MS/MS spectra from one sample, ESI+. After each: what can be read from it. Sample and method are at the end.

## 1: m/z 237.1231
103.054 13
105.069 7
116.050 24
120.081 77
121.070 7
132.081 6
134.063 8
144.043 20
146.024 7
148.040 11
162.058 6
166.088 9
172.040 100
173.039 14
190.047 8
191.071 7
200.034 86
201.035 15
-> Tentative composition C12H17N2O3+. The call may need more than this one scan. Some main peaks are unassigned, so the spectrum may be mixed. Elutes at 1.0 min.

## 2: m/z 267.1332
107.086 12 C8H11+ (loss of C5H8N2O4)
120.081 100 C8H10N+ (loss of C5H9NO4)
130.066 19
131.051 23
137.100 11
149.061 12 C9H9O2+ (loss of C4H10N2O2)
152.058 11 C7H8N2O2+•
159.081 11 C11H11O+ (loss of C2H8N2O3)
159.115 9
165.053 9
166.087 30 C9H12NO2+ (loss of C4H7NO2)
195.096 12
206.120 12
208.102 10
224.015 12
232.135 10
248.129 11
250.136 11
-> Tentative composition C13H19N2O4+. Likely class: Carboxylic acids and derivatives. Elutes at 1.1 min.

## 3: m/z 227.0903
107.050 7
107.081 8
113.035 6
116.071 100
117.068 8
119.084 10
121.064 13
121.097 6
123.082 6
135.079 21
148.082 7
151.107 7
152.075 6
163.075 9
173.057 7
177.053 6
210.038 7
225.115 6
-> The ion is C11H15O5+. This scan alone may not settle the call. Some main peaks are unassigned, so the spectrum may be mixed. Elutes at 1.2 min.

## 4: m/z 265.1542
103.056 16
107.087 1
118.084 2
120.048 1
120.081 100 C8H10N+ (loss of C6H11NO3)
121.085 12
129.069 1
130.053 2
133.099 1
174.054 2
175.089 1
177.096 1
177.125 1
203.071 2
208.097 1
218.080 1
219.148 1
221.081 1
-> C14H21N2O3+; most likely C14H20N2O3 as [M+H]+. No structure assigned. Likely class: Carboxylic acids and derivatives. This scan alone may not settle the call. Elutes at 1.7 min.
Chance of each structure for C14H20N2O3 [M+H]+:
  2-(butylcarbamoylamino)-3-phenylpropanoic acid, CCCCNC(=O)NC(Cc1ccccc1)C(=O)O (17%)
  Phenylalanylvaline, CC(C)C(NC(=O)C(N)Cc1ccccc1)C(=O)O (13%)
  2-(butan-2-ylcarbamoylamino)-3-phenylpropanoic acid, CCC(C)NC(=O)NC(Cc1ccccc1)C(=O)O (4%)
  Phenamide, CC(C)(N)CC(=O)NC(Cc1ccccc1)C(=O)O (3%)
  not listed (63%)

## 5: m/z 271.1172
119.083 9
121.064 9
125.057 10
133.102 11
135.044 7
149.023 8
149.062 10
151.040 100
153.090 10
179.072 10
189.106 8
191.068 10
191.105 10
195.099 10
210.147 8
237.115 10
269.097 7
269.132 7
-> Tentative composition C13H19O6+. This scan alone may not settle the call. Elutes at 1.7 min.

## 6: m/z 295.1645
99.045 3
109.066 3
111.082 5
119.048 25 C8H7O+ (loss of C7H16N2O3)
121.066 4
135.116 3
136.075 100 C8H10NO+ (loss of C7H13NO3)
137.080 13
139.077 4
159.077 3
167.113 3
194.124 3
203.104 4
211.091 4
236.122 3
279.116 6
293.105 3
293.131 4
-> Tentatively H-Tyr-Ile-OH, CCC(C)C(NC(=O)C(N)Cc1ccc(O)cc1)C(=O)O or a related isomer (C15H22N2O4, [M+H]+). Likely class: Carboxylic acids and derivatives. Elutes at 2.1 min.

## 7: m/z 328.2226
99.044 6 C5H7O2+
111.080 6 C7H11O+
116.071 100 C5H10NO2+
125.057 7
149.098 8
159.138 7 C9H19O2+ (loss of C7H11N3O2)
161.098 8
182.113 6 C5H16N3O4+ (loss of C11H14)
185.165 97 C10H21N2O+ (loss of C6H9NO3)
186.167 13
187.142 16
213.160 14 C11H21N2O2+ (loss of C5H9NO2)
215.138 14 C10H19N2O3+ (loss of C6H11NO)
221.116 7
224.099 6
269.080 6
309.130 10
309.170 9
-> C16H30N3O4+; most likely C16H29N3O4 as [M+H]+. No structure assigned. Likely class: Carboxylic acids and derivatives. Elutes at 2.2 min.
Chance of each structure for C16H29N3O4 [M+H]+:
  Ile-Val-Pro, CCC(C)C(N)C(=O)NC(C(=O)N1CCCC1C(=O)O)C(C)C (28%)
  Leu-Val-Pro, CC(C)CC(N)C(=O)NC(C(=O)N1CCCC1C(=O)O)C(C)C (16%)
  Val-Ile-Pro, CCC(C)C(NC(=O)C(N)C(C)C)C(=O)N1CCCC1C(=O)O (10%)
  Val-Leu-Pro, CC(C)CC(NC(=O)C(N)C(C)C)C(=O)N1CCCC1C(=O)O (7%)
  not listed (39%)

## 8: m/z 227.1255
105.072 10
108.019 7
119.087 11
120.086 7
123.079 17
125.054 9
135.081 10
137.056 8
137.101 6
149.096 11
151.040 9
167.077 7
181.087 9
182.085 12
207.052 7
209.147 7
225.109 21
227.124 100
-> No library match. No confident formula. Elutes at 2.2 min.

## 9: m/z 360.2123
101.070 12 C4H9N2O+
102.056 23 C4H8NO2+
116.072 16
132.099 10
138.092 24 C8H12NO+
155.117 11
156.102 14 C8H14NO2+
179.065 12 C5H11N2O5+ (loss of C11H19NO)
182.127 31
183.112 100 C9H15N2O2+ (loss of C7H15NO4)
184.113 16
193.123 12 C12H17O2+ (loss of C4H13N3O4)
200.142 11
201.123 55 C9H17N2O3+ (loss of C7H13NO3)
215.135 10
235.048 12
267.089 9
323.145 13
-> Tentative composition C16H30N3O6+. Elutes at 2.2 min.
Chance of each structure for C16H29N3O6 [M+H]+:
  Glu-Val-Leu, CC(C)CC(NC(=O)C(NC(=O)C(N)CCC(=O)O)C(C)C)C(=O)O (12%)
  Glu-Val-Ile, CCC(C)C(NC(=O)C(NC(=O)C(N)CCC(=O)O)C(C)C)C(=O)O (7%)
  Asp-Ile-Leu, CCC(C)C(NC(=O)C(N)CC(=O)O)C(=O)NC(CC(C)C)C(=O)O (5%)
  not listed (76%)

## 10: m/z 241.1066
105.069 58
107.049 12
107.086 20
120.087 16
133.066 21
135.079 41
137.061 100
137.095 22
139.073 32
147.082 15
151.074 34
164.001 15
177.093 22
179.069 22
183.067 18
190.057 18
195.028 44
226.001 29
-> The ion is C12H17O5+. Elutes at 2.3 min.

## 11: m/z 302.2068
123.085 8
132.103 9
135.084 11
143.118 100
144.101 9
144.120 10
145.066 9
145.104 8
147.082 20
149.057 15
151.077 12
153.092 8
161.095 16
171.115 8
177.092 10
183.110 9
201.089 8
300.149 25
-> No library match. No confident formula. Fragments with one fitting formula: 143.118 C7H15N2O+. Elutes at 2.4 min.

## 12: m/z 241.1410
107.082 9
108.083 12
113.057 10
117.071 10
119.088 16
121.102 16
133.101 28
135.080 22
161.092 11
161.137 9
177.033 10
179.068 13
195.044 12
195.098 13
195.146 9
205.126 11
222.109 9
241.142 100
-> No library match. No confident formula. Elutes at 2.5 min.

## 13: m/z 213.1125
95.083 20
105.071 59
106.080 19
107.085 77 C8H11+ (loss of C3H6O4)
109.065 22 C7H9O+ (loss of C4H8O3)
119.085 39 C9H11+ (loss of C2H6O4)
121.102 69 C9H13+ (loss of C2H4O4)
131.086 21 C10H11+ (loss of CH6O4)
135.081 23 C9H11O+ (loss of C2H6O3)
147.081 32 C10H11O+ (loss of CH6O3)
149.097 100 C10H13O+ (loss of CH2O2 + H2O)
151.072 21
151.112 21 C10H15O+ (loss of CH2O3)
167.059 21
177.086 22
185.070 36
186.068 18
213.111 26 C11H17O4+ (precursor)
-> Tentative composition C11H17O4+. Elutes at 2.5 min.

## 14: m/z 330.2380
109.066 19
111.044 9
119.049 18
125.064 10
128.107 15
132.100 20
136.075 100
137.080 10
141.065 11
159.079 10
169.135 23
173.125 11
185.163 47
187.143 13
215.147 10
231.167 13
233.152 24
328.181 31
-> The ion is C16H32N3O4+. This scan alone may not settle the call. Elutes at 2.6 min.

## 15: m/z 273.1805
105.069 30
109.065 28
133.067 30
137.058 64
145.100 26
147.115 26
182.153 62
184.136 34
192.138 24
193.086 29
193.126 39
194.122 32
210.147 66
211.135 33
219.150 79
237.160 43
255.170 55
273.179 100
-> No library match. No confident formula. Mass differences fit H2O to 255.170, 2 H2O to 237.160. Fragments with one fitting formula: 109.065 C7H9O+, 105.069 C8H9+. Elutes at 2.6 min.

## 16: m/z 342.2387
113.034 12 C4H5N2O2+
116.070 54 C5H10NO2+
135.083 18
137.062 13
138.092 19 C8H12NO+
163.072 17
173.095 11 C12H13O+ (loss of C5H19N3O3)
175.111 11 C12H15O+ (loss of C5H17N3O3)
178.051 39
179.051 12
185.130 10
196.060 12
199.181 100 C11H23N2O+ (loss of C6H9NO3)
200.181 20
227.175 11 C12H23N2O2+ (loss of C5H9NO2)
323.151 22
325.157 18
340.215 11
-> C17H32N3O4+; most likely C17H31N3O4 as [M+H]+. No structure assigned. Elutes at 2.6 min.
Chance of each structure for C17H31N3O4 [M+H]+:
  Ile-Leu-Pro, CCC(C)C(N)C(=O)NC(CC(C)C)C(=O)N1CCCC1C(=O)O (18%)
  Leu-Leu-Pro, CC(C)CC(N)C(=O)NC(CC(C)C)C(=O)N1CCCC1C(=O)O (18%)
  Leu-Ile-Pro, CCC(C)C(NC(=O)C(N)CC(C)C)C(=O)N1CCCC1C(=O)O (11%)
  Ile-Ile-Pro, CCC(C)C(N)C(=O)NC(C(=O)N1CCCC1C(=O)O)C(C)CC (10%)
  not listed (43%)

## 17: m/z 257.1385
105.071 23
107.085 9 C8H11+ (loss of C5H10O5)
111.045 7 C6H7O2+ (loss of C7H14O3)
111.081 7 C7H11O+ (loss of C6H10O4)
121.064 9
122.036 10 C7H6O2+•
133.065 31 C9H9O+ (loss of C4H12O4)
137.059 100 C8H9O2+ (loss of C5H12O3)
139.076 9 C8H11O2+ (loss of C5H10O3)
145.065 8 C10H9O+ (loss of C3H12O4)
149.058 7
149.096 9 C10H13O+ (loss of C3H8O4)
151.074 16 C9H11O2+ (loss of C4H10O3)
161.060 12 C10H9O2+ (loss of C3H12O3)
163.075 7 C10H11O2+ (loss of C3H10O3)
165.090 9 C10H13O2+ (loss of C3H8O3)
175.075 17 C11H11O2+ (loss of C2H10O3)
179.070 24 C10H11O3+ (loss of C3H10O2)
-> C13H21O5+; most likely C13H20O5 as [M+H]+. No structure assigned. Elutes at 2.6 min.
Chance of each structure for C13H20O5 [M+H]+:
  2-[4-(3-Hydroxypropyl)-2-methoxyphenoxy]-1,3-propanediol, COc1cc(CCCO)ccc1OC(CO)CO (10%)
  not listed (90%)

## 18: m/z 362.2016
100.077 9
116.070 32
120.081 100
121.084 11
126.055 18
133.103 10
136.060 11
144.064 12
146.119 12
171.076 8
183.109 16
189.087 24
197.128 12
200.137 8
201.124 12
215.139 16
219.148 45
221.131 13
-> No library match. No confident formula. Fragments with one fitting formula: 171.076 C7H11N2O3+, 126.055 C6H8NO2+, 120.081 C8H10N+, 116.070 C5H10NO2+. Elutes at 2.6 min.

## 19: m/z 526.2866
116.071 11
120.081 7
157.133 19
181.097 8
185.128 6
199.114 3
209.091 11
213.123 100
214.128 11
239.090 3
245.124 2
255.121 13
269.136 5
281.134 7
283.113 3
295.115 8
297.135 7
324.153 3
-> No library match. No confident formula. Fragments with one fitting formula: 120.081 C8H10N+, 116.071 C5H10NO2+. Elutes at 2.7 min.

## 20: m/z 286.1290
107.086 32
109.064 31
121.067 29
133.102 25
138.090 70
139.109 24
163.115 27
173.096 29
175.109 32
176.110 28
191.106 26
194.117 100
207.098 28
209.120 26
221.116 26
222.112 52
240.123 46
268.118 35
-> Tentative composition C13H20NO6+. Elutes at 2.7 min.

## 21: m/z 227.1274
105.070 55 C8H9+ (loss of C4H10O4)
107.051 29
107.084 53
109.067 25
117.071 30 C9H9+ (loss of C3H10O4)
119.086 26 C9H11+ (loss of C3H8O4)
121.101 34 C9H13+ (loss of C3H6O4)
129.069 28 C10H9+ (loss of C2H10O4)
131.085 67 C10H11+ (loss of C2H8O4)
137.097 27 C9H13O+ (loss of C3H6O3)
145.101 58 C11H13+ (loss of CH6O4)
147.081 31 C10H11O+ (loss of C2H8O3)
149.096 100 C10H13O+ (loss of C2H6O3)
150.099 34
165.093 26
169.088 29
173.094 26
209.114 29
-> Tentatively 12-hydroxyjasmonic acid, O=C(O)CC1CCC(=O)C1CC=CCCO (C12H18O4, [M+H]+). Likely class: Fatty Acyls. Elutes at 2.7 min.
Chance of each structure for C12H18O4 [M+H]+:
  12-hydroxyjasmonic acid, O=C(O)CC1CCC(=O)C1CC=CCCO (51%)
  4'-hydroxyjasmonic acid, CC(O)C=CCC1C(=O)CCC1CC(=O)O (7%)
  8-hydroxyjasmonic acid, CCC=CC(O)C1C(=O)CCC1CC(=O)O (3%)
  not listed (39%)

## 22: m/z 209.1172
97.067 12
105.071 63
107.086 50
119.086 14
121.065 25 C8H9O+ (loss of C4H8O2)
121.101 13 C9H13+ (loss of C3H4O3)
123.082 15
131.086 69 C10H11+ (loss of C2H6O3)
132.088 16
133.101 21 C10H13+ (loss of C2H4O3)
135.077 14
145.102 23 C11H13+ (loss of CH2O2 + H2O)
149.097 100 C10H13O+ (loss of C2H4O2)
151.003 14
151.111 12 C10H15O+ (loss of C2H2O2)
153.052 19
163.112 12 C11H15O+ (loss of CH2O2)
167.067 13
-> The ion is C12H17O3+. This scan alone may not settle the call. Elutes at 2.8 min.
Chance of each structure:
  acremine A, CC(C)(O)C=CC1=CC(=O)C(C)(O)CC1O as [M+H-H2O]+ (13%)
  Oudenone, CCCC1CCC(=C2C(=O)CCC2=O)O1 as [M+H]+ (3%)
  not listed (84%)

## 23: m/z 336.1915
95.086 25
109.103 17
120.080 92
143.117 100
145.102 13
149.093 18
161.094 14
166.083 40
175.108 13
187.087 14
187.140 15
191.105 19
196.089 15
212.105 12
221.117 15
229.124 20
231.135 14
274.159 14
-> Tentative composition C17H26N3O4+. Elutes at 2.8 min.

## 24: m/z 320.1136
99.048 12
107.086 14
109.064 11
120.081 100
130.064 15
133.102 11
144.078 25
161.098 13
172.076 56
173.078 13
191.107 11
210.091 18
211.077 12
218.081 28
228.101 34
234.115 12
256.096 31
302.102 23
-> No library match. Formula candidates: C16H18NO6+ 0.75. The first would be C16H17NO6 as [M+H]+. Assuming C16H18NO6+: assigned ions: 302.102 C16H16NO5+, 256.096 C15H14NO3+, 228.101 C14H14NO2+, 218.081 C12H12NO3+, 210.091 C14H12NO+, 191.107 C12H15O2+, 172.076 C11H10NO+, 130.064 C9H8N+, 120.081 C8H10N+, 109.064 C7H9O+, 107.086 C8H11+. Elutes at 2.8 min.

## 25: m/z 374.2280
102.056 11 C4H8NO2+
125.061 11
129.067 12
153.019 10
165.094 13
168.063 11
171.118 13
172.088 16 C10H10N3+
196.060 17 C9H10NO4+ (loss of C8H22N2O2)
196.147 12
197.128 70 C10H17N2O2+ (loss of C7H15NO4)
203.102 18 C8H15N2O4+ (loss of C9H17NO2)
215.140 100 C10H19N2O3+ (loss of C7H13NO3)
216.142 10
225.124 10 C11H17N2O3+ (loss of C6H15NO3)
243.087 57 C11H15O6+ (loss of C6H17N3)
285.095 12
315.156 15 C14H23N2O6+ (loss of C3H9N)
-> Tentative composition C17H32N3O6+. Elutes at 2.8 min.
Chance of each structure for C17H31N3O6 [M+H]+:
  Leu-Glu-Leu, CC(C)CC(N)C(=O)NC(CCC(=O)O)C(=O)NC(CC(C)C)C(=O)O (4%)
  Glu-Ile-Leu, CCC(C)C(NC(=O)C(N)CCC(=O)O)C(=O)NC(CC(C)C)C(=O)O (4%)
  CCCCC(NC(=O)C(CCCC)NC(=O)CCC(N)C(=O)O)C(=O)O (3%)
  not listed (89%)

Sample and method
Sample origin: Atta texana
Mass spectrometer: maXis
Setting: fungus garden layer A
Extract: dichloromethane-methanol (2:1)
Material: fungus garden
Method: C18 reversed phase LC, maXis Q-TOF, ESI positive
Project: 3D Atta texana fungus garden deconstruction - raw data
